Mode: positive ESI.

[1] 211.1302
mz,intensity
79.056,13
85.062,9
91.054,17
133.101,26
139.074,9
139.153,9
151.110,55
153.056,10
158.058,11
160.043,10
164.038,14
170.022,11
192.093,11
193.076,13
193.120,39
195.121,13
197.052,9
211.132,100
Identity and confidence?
Best ion formula, uncertain: C10H20NaO3+. tR 2.7 min.

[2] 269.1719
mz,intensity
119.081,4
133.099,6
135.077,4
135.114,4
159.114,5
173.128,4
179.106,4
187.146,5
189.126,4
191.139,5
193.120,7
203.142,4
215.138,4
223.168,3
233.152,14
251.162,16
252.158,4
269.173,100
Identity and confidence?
The ion is C15H25O4+. A better scan would help confirm this. tR 2.4 min.

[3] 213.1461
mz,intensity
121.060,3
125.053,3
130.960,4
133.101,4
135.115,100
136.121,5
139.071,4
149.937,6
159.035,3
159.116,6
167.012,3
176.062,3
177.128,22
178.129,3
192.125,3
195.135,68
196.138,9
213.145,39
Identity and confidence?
Likely formula C12H20O3 ([M+H]+, ion C12H21O3+). A better scan would help confirm this. Estimated probability 0.89. tR 2.7 min.
Structure candidates for C12H20O3 [M+H]+, most likely first: cucurbic acid, CCC=CCC1C(O)CCC1CC(=O)O 0.21 | other 0.79
Annotated peaks: 135.115: C10H15+ | 159.116: C12H15+ | 177.128: C12H17O+

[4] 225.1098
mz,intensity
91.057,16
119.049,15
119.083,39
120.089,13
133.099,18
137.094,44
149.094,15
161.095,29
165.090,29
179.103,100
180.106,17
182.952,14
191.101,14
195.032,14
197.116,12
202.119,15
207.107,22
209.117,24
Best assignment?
The ion is C12H17O4+. A better scan would help confirm this. tR 2.7 min.

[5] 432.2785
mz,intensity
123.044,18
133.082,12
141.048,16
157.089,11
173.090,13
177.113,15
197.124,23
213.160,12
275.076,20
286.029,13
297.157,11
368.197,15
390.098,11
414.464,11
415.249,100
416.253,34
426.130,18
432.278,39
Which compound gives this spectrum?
The ion is C18H42NO10+. A better scan would help confirm this. tR 2.6 min.

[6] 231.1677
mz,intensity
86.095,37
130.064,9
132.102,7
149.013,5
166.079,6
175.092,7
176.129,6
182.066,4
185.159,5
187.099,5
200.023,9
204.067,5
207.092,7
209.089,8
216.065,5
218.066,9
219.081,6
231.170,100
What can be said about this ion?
The ion is C11H23N2O3+. A better scan would help confirm this. tR 2.6 min.

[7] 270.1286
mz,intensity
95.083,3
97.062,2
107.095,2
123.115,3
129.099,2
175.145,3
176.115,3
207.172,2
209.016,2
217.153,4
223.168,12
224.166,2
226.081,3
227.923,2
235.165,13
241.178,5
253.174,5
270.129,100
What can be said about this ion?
Best ion formula, uncertain: C11H21NNaO5+. Another ion of the same compound would help confirm this. tR 2.6 min.

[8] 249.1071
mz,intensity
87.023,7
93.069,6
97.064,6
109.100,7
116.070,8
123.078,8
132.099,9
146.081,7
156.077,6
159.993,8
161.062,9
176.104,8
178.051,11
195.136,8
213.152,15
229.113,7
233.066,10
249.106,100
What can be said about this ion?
The ion is C12H18NaO4+. Another ion of the same compound would help confirm this. tR 2.7 min.

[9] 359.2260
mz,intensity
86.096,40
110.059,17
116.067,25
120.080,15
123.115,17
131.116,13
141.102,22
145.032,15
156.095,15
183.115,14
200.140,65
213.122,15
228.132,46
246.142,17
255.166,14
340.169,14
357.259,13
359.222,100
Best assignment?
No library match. Tentative formulas, best first: C16H31N4O5+, score 0.12. Fragments with one fitting formula: 86.096 C5H12N+. Commonly read as 86.096 (leucine or isoleucine immonium), though other structures fit. tR 2.6 min.

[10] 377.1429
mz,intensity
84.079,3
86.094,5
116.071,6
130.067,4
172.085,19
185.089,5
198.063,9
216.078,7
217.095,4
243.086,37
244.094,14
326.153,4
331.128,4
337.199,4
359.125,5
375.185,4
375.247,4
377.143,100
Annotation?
Tentatively Riboflavin, Cc1cc2nc3c(=O)[nH]c(=O)nc-3n(CC(O)C(O)C(O)CO)c2cc1C (C17H20N4O6, [M+H]+). Estimated probability 0.56. tR 2.5 min.
Structure candidates for C17H20N4O6 [M+H]+, most likely first: Riboflavin, Cc1cc2nc3c(=O)[nH]c(=O)nc-3n(CC(O)C(O)C(O)CO)c2cc1C 0.56 | Cc1ccc2c(nc3c(=O)[nH]c(=O)nc-3n2CC(O)C(O)C(O)CO)c1C 0.08 | other 0.36
Annotated peaks: 116.071: C5H10NO2+ | 217.095: C12H13N2O2+ | 377.143: precursor

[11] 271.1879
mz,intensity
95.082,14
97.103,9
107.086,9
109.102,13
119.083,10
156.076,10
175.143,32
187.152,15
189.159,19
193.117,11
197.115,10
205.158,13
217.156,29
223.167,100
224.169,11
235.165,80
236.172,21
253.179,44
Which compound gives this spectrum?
Best ion formula, uncertain: C15H27O4+. A better scan would help confirm this. tR 2.6 min.

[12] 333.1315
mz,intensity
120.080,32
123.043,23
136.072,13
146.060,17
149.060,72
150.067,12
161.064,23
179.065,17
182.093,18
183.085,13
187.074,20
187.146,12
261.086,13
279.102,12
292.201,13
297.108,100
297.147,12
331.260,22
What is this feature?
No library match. No confident formula. Losses from the precursor: 2 H2O to 297.108, 3 H2O to 279.102, C6H10O4 to 187.074. tR 2.6 min.

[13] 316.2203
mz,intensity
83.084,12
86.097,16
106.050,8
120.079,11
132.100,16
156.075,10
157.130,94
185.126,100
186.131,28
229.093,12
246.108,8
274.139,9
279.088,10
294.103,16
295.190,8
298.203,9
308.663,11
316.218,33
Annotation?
Best ion formula, uncertain: C15H30N3O4+. A better scan would help confirm this. tR 2.6 min.

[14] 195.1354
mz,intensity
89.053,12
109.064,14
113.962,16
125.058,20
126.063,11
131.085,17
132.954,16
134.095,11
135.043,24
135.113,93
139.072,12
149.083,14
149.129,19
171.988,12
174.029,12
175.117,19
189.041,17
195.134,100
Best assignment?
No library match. No confident formula. Losses from the precursor: CH2O2 to 149.129, C4H8 to 139.072, C2H4O2 to 135.113. tR 2.7 min.

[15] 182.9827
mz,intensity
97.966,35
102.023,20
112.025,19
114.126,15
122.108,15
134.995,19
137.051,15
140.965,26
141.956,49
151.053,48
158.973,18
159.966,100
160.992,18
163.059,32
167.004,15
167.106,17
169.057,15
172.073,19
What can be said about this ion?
Reads as inorganic or metal-containing ion. A better scan would help confirm this. Estimated probability 0.78. tR 2.6 min.

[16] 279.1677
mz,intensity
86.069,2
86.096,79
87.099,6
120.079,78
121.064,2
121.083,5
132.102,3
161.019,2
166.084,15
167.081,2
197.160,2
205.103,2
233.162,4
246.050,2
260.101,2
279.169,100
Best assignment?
Tentatively H-Leu-Phe-OH, CC(C)CC(N)C(=O)NC(Cc1ccccc1)C(=O)O or a related isomer (C15H22N2O3, [M+H]+). Estimated probability 0.51. tR 2.7 min.
Structure candidates for C15H22N2O3 [M+H]+, most likely first: H-Leu-Phe-OH, CC(C)CC(N)C(=O)NC(Cc1ccccc1)C(=O)O 0.51 | H-Ile-Phe, CCC(C)C(N)C(=O)NC(Cc1ccccc1)C(=O)O 0.06 | other 0.43
Annotated peaks: 86.096: C5H12N+ | 120.079: C8H10N+ | 132.102: C6H14NO2+ | 279.169: precursor

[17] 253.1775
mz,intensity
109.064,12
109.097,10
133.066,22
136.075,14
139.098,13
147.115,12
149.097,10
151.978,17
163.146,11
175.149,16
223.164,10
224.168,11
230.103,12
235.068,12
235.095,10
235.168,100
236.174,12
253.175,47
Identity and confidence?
The ion is C15H25O3+. A better scan would help confirm this. tR 2.6 min.

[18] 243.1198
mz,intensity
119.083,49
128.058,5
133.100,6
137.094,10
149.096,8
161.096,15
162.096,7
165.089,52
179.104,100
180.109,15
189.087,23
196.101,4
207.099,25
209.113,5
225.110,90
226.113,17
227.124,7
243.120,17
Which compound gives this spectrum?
Best ion formula, uncertain: C12H19O5+. A better scan would help confirm this. tR 2.7 min.

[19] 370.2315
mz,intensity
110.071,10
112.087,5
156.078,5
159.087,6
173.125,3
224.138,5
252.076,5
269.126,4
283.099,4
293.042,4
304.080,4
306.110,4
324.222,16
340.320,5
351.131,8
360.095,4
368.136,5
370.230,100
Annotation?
Best ion formula, uncertain: C18H32N3O5+. A better scan would help confirm this. tR 2.5 min.

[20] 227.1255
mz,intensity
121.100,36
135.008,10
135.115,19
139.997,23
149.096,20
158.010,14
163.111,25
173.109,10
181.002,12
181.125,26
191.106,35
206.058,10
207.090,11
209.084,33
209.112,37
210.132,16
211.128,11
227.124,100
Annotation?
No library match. No confident formula. Losses from the precursor: 2 H2O to 191.106, CH2O2 + H2O to 163.111. tR 2.8 min.

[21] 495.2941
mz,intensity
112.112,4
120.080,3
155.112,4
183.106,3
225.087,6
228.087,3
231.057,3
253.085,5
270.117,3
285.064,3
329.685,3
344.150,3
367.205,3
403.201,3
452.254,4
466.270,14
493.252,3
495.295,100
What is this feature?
Likely formula C28H38N4O4 ([M+H]+, ion C28H39N4O4+). A better scan would help confirm this. Estimated probability 0.88. tR 2.5 min.
Annotated peaks: 112.112: C7H14N+ | 120.080: C8H10N+ | 225.087: C10H13N2O4+ | 253.085: C16H13O3+ | 285.064: C13H9N4O4+ | 403.201: C25H27N2O3+ | 452.254: C26H34N3O4+ | 466.270: C27H36N3O4+ | 495.295: precursor

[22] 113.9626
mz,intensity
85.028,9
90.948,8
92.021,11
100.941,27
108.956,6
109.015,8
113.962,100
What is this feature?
Reads as iron adduct ion (FeC2H4NO+). A better scan would help confirm this. Estimated probability 0.80. tR 2.5 min.

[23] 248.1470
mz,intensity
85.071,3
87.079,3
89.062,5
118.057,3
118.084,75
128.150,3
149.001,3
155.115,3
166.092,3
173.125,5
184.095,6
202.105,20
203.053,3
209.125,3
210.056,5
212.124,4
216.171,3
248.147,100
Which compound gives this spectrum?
Best ion formula, uncertain: C11H22NO5+. A better scan would help confirm this. tR 2.6 min.

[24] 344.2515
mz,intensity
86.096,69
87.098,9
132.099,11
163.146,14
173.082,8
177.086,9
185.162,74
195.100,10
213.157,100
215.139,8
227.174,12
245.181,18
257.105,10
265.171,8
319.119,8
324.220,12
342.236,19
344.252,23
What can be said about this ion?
The ion is C17H34N3O4+. A better scan would help confirm this. Some main peaks are unassigned, so the spectrum may be mixed. tR 2.8 min.

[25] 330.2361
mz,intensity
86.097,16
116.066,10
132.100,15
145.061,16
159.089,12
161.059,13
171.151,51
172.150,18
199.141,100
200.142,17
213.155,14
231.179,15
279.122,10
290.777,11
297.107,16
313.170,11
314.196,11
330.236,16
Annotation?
Best ion formula, uncertain: C16H32N3O4+. A better scan would help confirm this. Some main peaks are unassigned, so the spectrum may be mixed. tR 2.6 min.

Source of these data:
Source: Mus musculus
Mass spectrometer: maXis
Preparation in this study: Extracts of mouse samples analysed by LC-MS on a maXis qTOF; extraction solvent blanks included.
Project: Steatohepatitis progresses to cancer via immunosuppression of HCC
